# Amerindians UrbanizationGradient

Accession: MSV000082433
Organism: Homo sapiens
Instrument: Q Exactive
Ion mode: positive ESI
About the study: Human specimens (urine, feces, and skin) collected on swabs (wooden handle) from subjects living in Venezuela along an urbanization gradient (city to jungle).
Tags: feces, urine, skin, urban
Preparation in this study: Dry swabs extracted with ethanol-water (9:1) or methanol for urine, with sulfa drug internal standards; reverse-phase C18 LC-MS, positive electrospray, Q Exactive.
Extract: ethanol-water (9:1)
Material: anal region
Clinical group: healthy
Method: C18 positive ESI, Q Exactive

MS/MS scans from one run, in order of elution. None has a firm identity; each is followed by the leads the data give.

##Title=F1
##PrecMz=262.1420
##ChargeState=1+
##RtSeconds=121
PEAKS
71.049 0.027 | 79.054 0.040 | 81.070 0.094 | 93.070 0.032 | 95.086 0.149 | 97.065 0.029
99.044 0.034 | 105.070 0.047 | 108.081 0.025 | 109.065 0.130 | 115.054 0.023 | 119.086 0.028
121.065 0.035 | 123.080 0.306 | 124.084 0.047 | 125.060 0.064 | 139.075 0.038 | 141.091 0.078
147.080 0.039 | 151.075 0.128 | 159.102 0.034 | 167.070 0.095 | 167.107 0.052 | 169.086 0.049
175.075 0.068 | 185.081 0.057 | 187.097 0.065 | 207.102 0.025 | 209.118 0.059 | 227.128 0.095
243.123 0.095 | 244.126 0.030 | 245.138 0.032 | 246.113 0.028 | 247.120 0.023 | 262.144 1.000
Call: Best ion formula, uncertain: C15H20NO3+. Estimated probability 0.73.
Fragment ions: 262.144 = precursor; 246.113 = C14H16NO3+; 209.118 = C12H17O3+; 207.102 = C12H15O3+; 175.075 = C11H11O2+; 169.086 = C9H13O3+; 167.107 = C10H15O2+; 167.070 = C9H11O3+; 159.102 = C8H15O3+; 151.075 = C9H11O2+; 147.080 = C10H11O+; 141.091 = C8H13O2+; 139.075 = C8H11O2+; 125.060 = C7H9O2+; 121.065 = C8H9O+; 119.086 = C9H11+; 115.054 = C9H7+; 109.065 = C7H9O+; 108.081 = C7H10N+; 105.070 = C8H9+; 99.044 = C5H7O2+; 97.065 = C6H9O+; 95.086 = C7H11+; 93.070 = C7H9+; 81.070 = C6H9+; 79.054 = C6H7+; 71.049 = C4H7O+

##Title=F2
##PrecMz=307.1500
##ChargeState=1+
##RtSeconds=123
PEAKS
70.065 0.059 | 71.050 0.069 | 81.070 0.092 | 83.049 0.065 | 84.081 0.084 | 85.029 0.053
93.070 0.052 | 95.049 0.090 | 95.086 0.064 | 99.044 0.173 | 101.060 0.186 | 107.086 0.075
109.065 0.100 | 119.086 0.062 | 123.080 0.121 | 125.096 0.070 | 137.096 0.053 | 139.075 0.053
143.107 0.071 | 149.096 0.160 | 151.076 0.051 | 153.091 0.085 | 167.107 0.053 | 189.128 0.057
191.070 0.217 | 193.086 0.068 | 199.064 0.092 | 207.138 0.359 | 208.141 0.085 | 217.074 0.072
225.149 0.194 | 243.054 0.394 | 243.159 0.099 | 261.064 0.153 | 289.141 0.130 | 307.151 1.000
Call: By mass alone: 119.086 C9H11+, 107.086 C8H11+, 95.086 C7H11+, 93.070 C7H9+, 85.029 C4H5O2+, 84.081 C5H10N+, 83.049 C5H7O+, 81.070 C6H9+, 71.050 C4H7O+, 70.065 C4H8N+.

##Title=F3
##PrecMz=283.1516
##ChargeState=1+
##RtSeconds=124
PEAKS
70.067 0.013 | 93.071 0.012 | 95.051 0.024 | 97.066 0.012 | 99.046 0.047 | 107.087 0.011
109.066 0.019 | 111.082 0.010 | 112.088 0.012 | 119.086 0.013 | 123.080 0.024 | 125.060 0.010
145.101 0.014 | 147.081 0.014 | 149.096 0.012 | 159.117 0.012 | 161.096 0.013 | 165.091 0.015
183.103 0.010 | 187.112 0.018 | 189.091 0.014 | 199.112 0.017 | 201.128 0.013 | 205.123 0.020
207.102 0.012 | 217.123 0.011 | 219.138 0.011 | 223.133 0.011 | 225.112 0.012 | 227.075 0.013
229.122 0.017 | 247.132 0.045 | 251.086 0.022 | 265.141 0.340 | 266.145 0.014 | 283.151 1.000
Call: Best ion formula, uncertain: C13H24NaO5+. This scan alone may not settle the call. Estimated probability 0.84.
Fragment ions: 283.151 = precursor; 265.141 = C13H22NaO4+; 205.123 = C13H17O2+; 187.112 = C13H15O+; 165.091 = C10H13O2+; 145.101 = C11H13+

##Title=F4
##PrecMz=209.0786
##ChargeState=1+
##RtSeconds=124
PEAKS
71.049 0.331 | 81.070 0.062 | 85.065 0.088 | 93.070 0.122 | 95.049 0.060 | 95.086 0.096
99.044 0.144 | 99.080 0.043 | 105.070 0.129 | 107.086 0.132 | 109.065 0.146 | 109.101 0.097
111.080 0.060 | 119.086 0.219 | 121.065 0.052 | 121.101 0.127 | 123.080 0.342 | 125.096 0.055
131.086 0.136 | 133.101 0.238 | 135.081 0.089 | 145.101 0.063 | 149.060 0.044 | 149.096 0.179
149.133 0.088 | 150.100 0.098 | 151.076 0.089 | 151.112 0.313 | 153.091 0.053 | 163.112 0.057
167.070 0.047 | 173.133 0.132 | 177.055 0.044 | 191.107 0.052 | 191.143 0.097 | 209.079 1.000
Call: By mass alone: 109.101 C8H13+, 107.086 C8H11+, 95.086 C7H11+, 93.070 C7H9+, 81.070 C6H9+, 71.049 C4H7O+.

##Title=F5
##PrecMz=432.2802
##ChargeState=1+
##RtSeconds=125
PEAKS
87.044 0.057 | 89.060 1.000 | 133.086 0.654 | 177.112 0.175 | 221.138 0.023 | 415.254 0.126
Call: [M+NH4]+ of C18H38O10, probably Nonaethylene glycol, OCCOCCOCCOCCOCCOCCOCCOCCOCCO. Likely class: Organooxygen compounds. Estimated probability 0.88.
Structure candidates for C18H38O10 [M+NH4]+, most likely first: 88% Nonaethylene glycol, OCCOCCOCCOCCOCCOCCOCCOCCOCCO; 12% not listed
Fragment ions: 415.254 = C18H39O10+; 177.112 = C8H17O4+ from *CCOCCOCCOCCO; 89.060 = C4H9O2+ from *CCOCCO; 87.044 = C4H7O2+

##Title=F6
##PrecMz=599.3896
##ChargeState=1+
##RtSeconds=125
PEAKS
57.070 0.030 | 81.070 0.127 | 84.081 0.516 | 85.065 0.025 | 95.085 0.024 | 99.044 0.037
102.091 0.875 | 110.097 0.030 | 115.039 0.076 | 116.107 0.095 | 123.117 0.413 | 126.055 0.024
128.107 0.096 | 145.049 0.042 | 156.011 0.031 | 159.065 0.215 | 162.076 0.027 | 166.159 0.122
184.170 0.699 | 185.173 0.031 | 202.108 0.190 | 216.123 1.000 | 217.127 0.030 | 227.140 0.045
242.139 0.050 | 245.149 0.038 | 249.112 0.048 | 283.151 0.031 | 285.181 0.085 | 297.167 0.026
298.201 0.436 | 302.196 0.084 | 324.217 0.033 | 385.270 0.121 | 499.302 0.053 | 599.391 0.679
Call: By mass alone: 166.159 C11H20N+, 123.117 C9H15+, 115.039 C5H7O3+, 84.081 C5H10N+, 81.070 C6H9+. Ranked ion formulas (unconfirmed): C31H55N2O9+, score 0.14.

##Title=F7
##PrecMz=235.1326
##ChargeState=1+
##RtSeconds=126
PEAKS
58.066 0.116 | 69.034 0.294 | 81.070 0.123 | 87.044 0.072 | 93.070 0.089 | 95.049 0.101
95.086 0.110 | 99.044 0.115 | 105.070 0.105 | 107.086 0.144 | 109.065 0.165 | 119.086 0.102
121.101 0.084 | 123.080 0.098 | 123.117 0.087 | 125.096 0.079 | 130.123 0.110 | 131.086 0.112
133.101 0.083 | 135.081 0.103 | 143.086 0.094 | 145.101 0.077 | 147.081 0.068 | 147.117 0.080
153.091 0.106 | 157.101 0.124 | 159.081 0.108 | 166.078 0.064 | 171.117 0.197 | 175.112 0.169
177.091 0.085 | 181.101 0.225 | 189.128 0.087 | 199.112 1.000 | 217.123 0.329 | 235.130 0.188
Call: Likely formula C14H18O3 ([M+H]+, ion C14H19O3+). Estimated probability 0.88.
Fragment ions: 217.123 = C14H17O2+; 199.112 = C14H15O+; 189.128 = C13H17O+; 181.101 = C14H13+; 177.091 = C11H13O2+; 175.112 = C12H15O+; 171.117 = C13H15+; 159.081 = C11H11O+; 157.101 = C12H13+; 153.091 = C9H13O2+; 147.117 = C11H15+; 147.081 = C10H11O+; 145.101 = C11H13+; 143.086 = C11H11+; 131.086 = C10H11+; 123.117 = C9H15+; 119.086 = C9H11+; 109.065 = C7H9O+; 107.086 = C8H11+; 105.070 = C8H9+; 99.044 = C5H7O2+; 95.086 = C7H11+; 95.049 = C6H7O+; 93.070 = C7H9+; 87.044 = C4H7O2+; 81.070 = C6H9+; 69.034 = C4H5O+

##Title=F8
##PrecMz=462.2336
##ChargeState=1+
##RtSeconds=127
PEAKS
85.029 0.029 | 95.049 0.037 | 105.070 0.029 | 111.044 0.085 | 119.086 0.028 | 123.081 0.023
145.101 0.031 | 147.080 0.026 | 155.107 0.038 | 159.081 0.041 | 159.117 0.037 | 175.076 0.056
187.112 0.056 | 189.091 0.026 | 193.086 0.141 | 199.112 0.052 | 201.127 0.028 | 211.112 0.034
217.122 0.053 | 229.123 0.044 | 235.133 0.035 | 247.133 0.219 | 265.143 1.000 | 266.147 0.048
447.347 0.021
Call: [M+NH4]+ of C21H32O10; a weak lead is dihydrophaseic acid 4-O-glucoside, CC(C=CC1(O)C2(C)COC1(C)CC(OC1OC(CO)C(O)C(O)C1O)C2)=CC(=O)O or something close to it. Estimated probability 0.66.
Structure candidates for C21H32O10 [M+NH4]+, most likely first: 42% dihydrophaseic acid 4-O-glucoside, CC(C=CC1(O)C2(C)COC1(C)CC(OC1OC(CO)C(O)C(O)C1O)C2)=CC(=O)O; 11% CC1C2(OC3OC(CO)C(O)C(O)C3O)CC34CC(=O)OC3(CC(O)C4C)C1(C)CO2; 47% not listed
Fragment ions: 265.143 = C15H21O4+; 247.133 = C15H19O3+; 229.123 = C15H17O2+; 217.122 = C14H17O2+; 199.112 = C14H15O+; 193.086 = C11H13O3+; 187.112 = C13H15O+; 175.076 = C11H11O2+; 159.081 = C11H11O+; 111.044 = C6H7O2+

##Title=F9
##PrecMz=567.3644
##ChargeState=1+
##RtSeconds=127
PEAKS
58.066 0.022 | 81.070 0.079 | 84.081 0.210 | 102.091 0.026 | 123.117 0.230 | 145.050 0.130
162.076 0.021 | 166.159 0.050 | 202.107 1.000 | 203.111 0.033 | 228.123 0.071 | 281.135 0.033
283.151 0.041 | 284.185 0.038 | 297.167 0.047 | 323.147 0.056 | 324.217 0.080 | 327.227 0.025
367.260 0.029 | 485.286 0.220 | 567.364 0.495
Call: Likely formula C30H50N2O8 ([M+H]+, ion C30H51N2O8+). Estimated probability 0.89.
Fragment ions: 567.364 = precursor; 485.286 = C24H41N2O8+; 324.217 = C18H30NO4+; 323.147 = C12H23N2O8+; 297.167 = C11H25N2O7+; 283.151 = C10H23N2O7+; 228.123 = C11H18NO4+; 202.107 = C9H16NO4+; 166.159 = C11H20N+; 145.050 = C6H9O4+; 123.117 = C9H15+; 84.081 = C5H10N+; 81.070 = C6H9+

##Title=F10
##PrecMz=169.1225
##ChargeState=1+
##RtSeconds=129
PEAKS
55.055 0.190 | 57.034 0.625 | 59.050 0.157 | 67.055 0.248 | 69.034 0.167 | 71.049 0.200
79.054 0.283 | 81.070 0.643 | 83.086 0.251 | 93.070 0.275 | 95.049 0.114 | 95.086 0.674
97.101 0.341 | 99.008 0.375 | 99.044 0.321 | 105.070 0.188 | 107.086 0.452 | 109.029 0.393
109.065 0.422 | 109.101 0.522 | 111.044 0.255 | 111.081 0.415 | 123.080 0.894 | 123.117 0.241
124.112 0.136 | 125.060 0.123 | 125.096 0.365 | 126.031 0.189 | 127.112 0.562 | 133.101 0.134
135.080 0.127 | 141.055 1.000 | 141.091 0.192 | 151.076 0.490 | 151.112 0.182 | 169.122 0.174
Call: Likely formula C10H16O2 ([M+H]+, ion C10H17O2+). Estimated probability 0.92.
Fragment ions: 169.122 = precursor; 151.112 = C10H15O+; 141.091 = C8H13O2+; 127.112 = C8H15O+; 125.060 = C7H9O2+; 123.117 = C9H15+; 111.081 = C7H11O+; 111.044 = C6H7O2+; 109.101 = C8H13+; 109.065 = C7H9O+; 107.086 = C8H11+; 105.070 = C8H9+; 99.044 = C5H7O2+; 97.101 = C7H13+; 95.086 = C7H11+; 95.049 = C6H7O+; 93.070 = C7H9+; 83.086 = C6H11+; 81.070 = C6H9+; 79.054 = C6H7+; 71.049 = C4H7O+; 69.034 = C4H5O+; 67.055 = C5H7+; 59.050 = C3H7O+; 57.034 = C3H5O+; 55.055 = C4H7+

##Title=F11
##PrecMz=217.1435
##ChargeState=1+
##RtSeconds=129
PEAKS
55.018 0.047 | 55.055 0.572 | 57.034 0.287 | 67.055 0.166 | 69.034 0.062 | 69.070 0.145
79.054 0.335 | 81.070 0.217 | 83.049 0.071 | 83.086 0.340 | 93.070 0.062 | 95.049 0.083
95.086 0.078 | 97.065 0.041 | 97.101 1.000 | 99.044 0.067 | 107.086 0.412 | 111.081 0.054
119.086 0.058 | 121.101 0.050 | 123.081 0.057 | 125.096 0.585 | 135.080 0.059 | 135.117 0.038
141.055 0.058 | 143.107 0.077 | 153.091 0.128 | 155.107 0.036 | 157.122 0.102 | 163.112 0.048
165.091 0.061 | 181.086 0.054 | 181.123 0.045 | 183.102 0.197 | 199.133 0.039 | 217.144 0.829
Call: Tentatively the lipid MG 8:0;O (C11H22O5, [M+H-H2O]+). Estimated probability 0.64.
Fragment ions: 217.144 = precursor; 183.102 = C10H15O3+; 181.123 = C11H17O2+; 165.091 = C10H13O2+; 163.112 = C11H15O+; 157.122 = C9H17O2+; 153.091 = C9H13O2+; 143.107 = C8H15O2+; 119.086 = C9H11+; 111.081 = C7H11O+; 107.086 = C8H11+; 99.044 = C5H7O2+; 97.101 = C7H13+; 97.065 = C6H9O+; 95.086 = C7H11+; 95.049 = C6H7O+; 93.070 = C7H9+; 83.086 = C6H11+; 83.049 = C5H7O+; 81.070 = C6H9+; 79.054 = C6H7+; 69.070 = C5H9+; 69.034 = C4H5O+; 67.055 = C5H7+; 57.034 = C3H5O+; 55.055 = C4H7+; 55.018 = C3H3O+

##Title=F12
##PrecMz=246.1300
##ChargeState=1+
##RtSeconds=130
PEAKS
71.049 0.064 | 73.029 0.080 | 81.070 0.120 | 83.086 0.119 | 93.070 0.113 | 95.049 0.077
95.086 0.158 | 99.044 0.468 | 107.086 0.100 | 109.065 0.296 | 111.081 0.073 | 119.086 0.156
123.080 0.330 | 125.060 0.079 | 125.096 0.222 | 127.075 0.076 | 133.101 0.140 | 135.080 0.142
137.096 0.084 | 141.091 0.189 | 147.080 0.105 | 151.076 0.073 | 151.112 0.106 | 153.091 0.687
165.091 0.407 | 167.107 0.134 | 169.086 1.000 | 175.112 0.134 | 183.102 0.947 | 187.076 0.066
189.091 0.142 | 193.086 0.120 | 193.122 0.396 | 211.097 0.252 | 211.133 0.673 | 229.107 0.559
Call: By mass alone: 119.086 C9H11+, 107.086 C8H11+, 95.086 C7H11+, 93.070 C7H9+, 83.086 C6H11+, 81.070 C6H9+.

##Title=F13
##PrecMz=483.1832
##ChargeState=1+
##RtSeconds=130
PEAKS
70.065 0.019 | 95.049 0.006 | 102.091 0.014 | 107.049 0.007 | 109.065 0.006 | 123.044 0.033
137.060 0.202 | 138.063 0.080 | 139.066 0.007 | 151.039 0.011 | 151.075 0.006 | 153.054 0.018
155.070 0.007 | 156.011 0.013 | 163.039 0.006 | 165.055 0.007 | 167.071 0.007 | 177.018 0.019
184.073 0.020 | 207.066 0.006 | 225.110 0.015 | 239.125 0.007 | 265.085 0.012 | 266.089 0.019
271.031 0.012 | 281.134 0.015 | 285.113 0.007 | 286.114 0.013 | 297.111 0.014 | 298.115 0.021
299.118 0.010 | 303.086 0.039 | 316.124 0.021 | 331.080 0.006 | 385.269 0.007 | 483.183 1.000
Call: Likely formula C21H32O11 ([M+Na]+, ion C21H32NaO11+). This scan alone may not settle the call. Estimated probability 0.88.
Fragment ions: 483.183 = precursor; 303.086 = C14H16NaO6+; 297.111 = C18H17O4+; 271.031 = C7H11O11+; 225.110 = C10H18NaO4+; 177.018 = C9H5O4+; 153.054 = C8H9O3+; 151.039 = C8H7O3+; 137.060 = C8H9O2+; 123.044 = C7H7O2+

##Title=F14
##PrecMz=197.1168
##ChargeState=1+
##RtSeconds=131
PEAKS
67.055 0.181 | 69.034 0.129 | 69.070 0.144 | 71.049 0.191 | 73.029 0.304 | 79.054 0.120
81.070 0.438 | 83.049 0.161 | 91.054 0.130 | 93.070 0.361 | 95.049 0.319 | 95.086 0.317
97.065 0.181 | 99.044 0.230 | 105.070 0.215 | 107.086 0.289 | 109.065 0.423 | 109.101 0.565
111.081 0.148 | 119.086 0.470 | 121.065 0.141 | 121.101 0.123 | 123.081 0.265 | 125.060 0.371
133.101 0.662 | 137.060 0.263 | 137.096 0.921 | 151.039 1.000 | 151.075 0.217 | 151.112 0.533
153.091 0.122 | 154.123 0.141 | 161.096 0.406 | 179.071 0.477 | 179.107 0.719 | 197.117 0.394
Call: Composition C11H17O3+; not identified further. Estimated probability 1.00.
Fragment ions: 197.117 = precursor; 179.107 = C11H15O2+; 161.096 = C11H13O+; 153.091 = C9H13O2+; 151.112 = C10H15O+; 151.075 = C9H11O2+; 137.096 = C9H13O+; 137.060 = C8H9O2+; 125.060 = C7H9O2+; 121.065 = C8H9O+; 119.086 = C9H11+; 111.081 = C7H11O+; 109.101 = C8H13+; 109.065 = C7H9O+; 107.086 = C8H11+; 105.070 = C8H9+; 99.044 = C5H7O2+; 97.065 = C6H9O+; 95.086 = C7H11+; 95.049 = C6H7O+; 93.070 = C7H9+; 91.054 = C7H7+; 83.049 = C5H7O+; 81.070 = C6H9+; 79.054 = C6H7+; 73.029 = C3H5O2+; 71.049 = C4H7O+; 69.070 = C5H9+; 69.034 = C4H5O+; 67.055 = C5H7+

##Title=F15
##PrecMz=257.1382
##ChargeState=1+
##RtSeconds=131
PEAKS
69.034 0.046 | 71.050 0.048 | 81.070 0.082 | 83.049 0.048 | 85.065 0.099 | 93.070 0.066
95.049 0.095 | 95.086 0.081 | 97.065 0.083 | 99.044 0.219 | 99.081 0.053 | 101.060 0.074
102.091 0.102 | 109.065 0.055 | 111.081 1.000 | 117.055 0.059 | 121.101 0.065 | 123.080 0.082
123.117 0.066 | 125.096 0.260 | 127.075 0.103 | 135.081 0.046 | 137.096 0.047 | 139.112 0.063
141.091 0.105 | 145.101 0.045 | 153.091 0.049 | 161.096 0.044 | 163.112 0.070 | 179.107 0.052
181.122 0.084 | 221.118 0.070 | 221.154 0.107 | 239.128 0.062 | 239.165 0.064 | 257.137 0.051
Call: Best ion formula, uncertain: C13H21O5+. This scan alone may not settle the call. Estimated probability 0.73.
Structure candidates for C13H20O5 [M+H]+, most likely first: 16% 2-[4-(3-Hydroxypropyl)-2-methoxyphenoxy]-1,3-propanediol, COc1cc(CCCO)ccc1OC(CO)CO; 84% not listed
Fragment ions: 257.137 = precursor; 239.128 = C13H19O4+; 221.118 = C13H17O3+; 181.122 = C11H17O2+; 179.107 = C11H15O2+; 163.112 = C11H15O+; 161.096 = C11H13O+; 153.091 = C9H13O2+; 145.101 = C11H13+; 141.091 = C8H13O2+; 139.112 = C9H15O+; 137.096 = C9H13O+; 127.075 = C7H11O2+; 123.117 = C9H15+; 117.055 = C5H9O3+; 111.081 = C7H11O+; 109.065 = C7H9O+; 101.060 = C5H9O2+; 99.081 = C6H11O+; 99.044 = C5H7O2+; 97.065 = C6H9O+; 95.086 = C7H11+; 95.049 = C6H7O+; 93.070 = C7H9+; 85.065 = C5H9O+; 83.049 = C5H7O+; 81.070 = C6H9+; 71.050 = C4H7O+; 69.034 = C4H5O+

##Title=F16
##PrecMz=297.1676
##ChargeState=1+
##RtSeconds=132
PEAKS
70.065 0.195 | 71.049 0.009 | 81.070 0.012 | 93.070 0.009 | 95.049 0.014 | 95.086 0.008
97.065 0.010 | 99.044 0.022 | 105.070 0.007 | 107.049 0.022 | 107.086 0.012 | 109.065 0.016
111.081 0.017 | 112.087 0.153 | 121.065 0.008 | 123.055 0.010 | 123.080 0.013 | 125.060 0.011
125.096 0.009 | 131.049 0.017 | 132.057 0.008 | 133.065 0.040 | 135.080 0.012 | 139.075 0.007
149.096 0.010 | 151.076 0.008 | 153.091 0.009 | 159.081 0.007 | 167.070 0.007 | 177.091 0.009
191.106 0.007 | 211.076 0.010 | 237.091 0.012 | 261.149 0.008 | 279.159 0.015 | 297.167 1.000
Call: By mass alone: 107.086 C8H11+, 81.070 C6H9+, 70.065 C4H8N+.
